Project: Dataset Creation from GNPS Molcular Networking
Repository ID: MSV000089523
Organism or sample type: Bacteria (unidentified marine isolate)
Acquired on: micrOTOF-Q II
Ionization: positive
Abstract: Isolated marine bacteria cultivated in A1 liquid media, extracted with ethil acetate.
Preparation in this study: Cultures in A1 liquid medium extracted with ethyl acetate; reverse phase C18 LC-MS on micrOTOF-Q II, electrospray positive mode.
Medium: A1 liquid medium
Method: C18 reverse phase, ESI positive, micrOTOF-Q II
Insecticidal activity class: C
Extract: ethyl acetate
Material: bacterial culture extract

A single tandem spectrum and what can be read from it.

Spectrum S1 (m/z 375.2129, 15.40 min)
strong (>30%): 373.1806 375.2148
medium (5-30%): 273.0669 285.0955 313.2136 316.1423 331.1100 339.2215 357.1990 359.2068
Composition C20H32NaO5+; not identified further. This ion alone may not settle the call. Much of the strong signal is not assigned to this ion.
